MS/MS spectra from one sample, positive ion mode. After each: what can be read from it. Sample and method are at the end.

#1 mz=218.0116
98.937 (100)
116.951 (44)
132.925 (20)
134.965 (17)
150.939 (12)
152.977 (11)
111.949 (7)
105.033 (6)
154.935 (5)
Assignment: Reads as inorganic or metal-containing ion. (p = 0.80). Retention time: 208 s.

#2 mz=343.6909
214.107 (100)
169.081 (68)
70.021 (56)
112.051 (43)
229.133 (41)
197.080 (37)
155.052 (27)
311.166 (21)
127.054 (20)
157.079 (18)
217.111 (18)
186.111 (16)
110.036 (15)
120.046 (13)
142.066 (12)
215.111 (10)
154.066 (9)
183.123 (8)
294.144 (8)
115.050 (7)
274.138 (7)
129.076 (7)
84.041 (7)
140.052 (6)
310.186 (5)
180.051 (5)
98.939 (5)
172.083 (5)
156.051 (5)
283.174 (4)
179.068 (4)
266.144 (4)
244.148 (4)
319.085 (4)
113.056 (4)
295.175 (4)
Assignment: Unassigned. Retention time: 184 s.

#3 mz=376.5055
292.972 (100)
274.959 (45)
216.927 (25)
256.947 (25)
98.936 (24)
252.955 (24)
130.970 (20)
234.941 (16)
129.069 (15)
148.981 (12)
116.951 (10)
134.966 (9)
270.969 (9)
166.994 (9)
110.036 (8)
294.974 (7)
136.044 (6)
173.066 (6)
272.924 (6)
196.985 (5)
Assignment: Reads as inorganic or metal-containing ion. (p = 0.80). Retention time: 135 s.

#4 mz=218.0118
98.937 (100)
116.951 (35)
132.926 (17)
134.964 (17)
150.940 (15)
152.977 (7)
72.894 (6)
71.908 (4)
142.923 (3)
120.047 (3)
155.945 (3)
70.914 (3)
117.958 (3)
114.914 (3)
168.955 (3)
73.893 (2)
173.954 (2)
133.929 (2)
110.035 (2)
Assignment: Reads as inorganic or metal-containing ion. (p = 0.80). Retention time: 139 s.

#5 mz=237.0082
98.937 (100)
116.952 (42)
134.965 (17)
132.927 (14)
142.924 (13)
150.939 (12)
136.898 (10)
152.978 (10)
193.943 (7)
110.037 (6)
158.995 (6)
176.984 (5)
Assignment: Reads as inorganic or metal-containing ion. (p = 0.80). Retention time: 130 s.

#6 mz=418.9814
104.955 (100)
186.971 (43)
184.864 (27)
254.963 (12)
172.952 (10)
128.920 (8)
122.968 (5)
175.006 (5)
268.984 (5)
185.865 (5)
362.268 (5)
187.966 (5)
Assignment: Reads as inorganic or metal-containing ion. (p = 0.80). Retention time: 387 s.

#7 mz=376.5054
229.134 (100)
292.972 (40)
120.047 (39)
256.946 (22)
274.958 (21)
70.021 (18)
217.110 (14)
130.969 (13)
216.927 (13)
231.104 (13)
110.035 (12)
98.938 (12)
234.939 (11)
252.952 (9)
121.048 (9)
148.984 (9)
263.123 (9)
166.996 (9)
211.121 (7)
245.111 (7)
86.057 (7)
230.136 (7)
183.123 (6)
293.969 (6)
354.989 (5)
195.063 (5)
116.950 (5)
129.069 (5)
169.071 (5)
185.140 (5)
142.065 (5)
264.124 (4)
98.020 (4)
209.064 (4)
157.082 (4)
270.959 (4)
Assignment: Reads as inorganic or metal-containing ion. A better scan would help confirm this. (p = 0.67). Retention time: 177 s.

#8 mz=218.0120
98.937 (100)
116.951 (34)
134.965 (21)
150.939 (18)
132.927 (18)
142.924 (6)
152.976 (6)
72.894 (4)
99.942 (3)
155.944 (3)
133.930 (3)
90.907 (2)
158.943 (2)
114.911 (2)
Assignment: Reads as inorganic or metal-containing ion. (p = 0.80). Retention time: 110 s.

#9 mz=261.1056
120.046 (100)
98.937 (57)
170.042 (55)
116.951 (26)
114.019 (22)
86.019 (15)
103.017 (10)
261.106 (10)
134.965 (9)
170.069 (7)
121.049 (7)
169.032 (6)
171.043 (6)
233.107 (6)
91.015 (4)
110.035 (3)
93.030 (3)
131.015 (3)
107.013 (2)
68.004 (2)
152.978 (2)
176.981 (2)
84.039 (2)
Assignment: Precursor loses C3H9NO2 to 170.042. Retention time: 146 s.

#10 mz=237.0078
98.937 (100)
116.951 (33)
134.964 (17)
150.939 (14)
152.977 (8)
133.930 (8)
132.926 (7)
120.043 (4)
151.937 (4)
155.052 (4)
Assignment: Reads as inorganic or metal-containing ion. (p = 0.80). Retention time: 93 s.

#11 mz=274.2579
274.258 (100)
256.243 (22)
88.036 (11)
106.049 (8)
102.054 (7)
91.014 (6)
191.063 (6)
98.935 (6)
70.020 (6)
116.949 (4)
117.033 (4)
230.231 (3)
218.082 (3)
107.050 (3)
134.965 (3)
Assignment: No annotation. Retention time: 256 s.

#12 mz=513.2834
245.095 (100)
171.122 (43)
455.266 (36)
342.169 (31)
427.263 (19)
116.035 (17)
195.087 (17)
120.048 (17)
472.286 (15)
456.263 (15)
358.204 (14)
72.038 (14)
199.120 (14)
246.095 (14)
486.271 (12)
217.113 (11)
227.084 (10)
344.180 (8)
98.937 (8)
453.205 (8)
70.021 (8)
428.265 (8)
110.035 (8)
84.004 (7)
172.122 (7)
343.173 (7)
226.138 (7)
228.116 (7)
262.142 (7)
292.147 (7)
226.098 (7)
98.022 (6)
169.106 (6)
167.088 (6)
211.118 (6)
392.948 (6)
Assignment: Precursor loses HCN to 486.271. Retention time: 194 s.

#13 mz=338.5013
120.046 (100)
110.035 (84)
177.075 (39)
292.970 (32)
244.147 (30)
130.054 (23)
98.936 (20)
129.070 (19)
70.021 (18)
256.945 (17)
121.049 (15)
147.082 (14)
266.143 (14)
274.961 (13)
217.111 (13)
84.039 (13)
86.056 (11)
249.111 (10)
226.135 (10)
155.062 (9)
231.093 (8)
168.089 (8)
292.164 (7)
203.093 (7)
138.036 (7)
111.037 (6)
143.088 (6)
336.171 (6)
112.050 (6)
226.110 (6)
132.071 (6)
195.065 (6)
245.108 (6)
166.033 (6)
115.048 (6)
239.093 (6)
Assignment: No annotation. Retention time: 173 s.

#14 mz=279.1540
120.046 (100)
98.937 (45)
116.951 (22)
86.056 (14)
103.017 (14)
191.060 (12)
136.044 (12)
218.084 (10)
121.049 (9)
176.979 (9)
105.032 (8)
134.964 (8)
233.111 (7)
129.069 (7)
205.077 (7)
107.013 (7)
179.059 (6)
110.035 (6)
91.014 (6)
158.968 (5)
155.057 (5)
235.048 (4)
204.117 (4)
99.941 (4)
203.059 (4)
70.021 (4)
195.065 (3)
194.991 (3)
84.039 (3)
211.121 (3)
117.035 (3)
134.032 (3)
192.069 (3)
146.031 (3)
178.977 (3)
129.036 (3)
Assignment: Not annotated. Retention time: 161 s.

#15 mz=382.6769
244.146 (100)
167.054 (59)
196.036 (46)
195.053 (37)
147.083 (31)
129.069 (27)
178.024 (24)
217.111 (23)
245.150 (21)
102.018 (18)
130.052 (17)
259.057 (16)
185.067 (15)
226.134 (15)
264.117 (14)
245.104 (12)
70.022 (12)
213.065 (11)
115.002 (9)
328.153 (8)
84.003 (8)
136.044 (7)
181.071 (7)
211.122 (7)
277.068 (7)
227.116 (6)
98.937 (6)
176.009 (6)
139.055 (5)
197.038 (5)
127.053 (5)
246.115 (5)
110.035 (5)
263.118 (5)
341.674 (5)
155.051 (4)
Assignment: Unassigned. Retention time: 142 s.

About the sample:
Organism: Paenibacillus
Instrument: impact HD
Material: bacterial culture extract
Time: 96 h
Medium: BHI
Project: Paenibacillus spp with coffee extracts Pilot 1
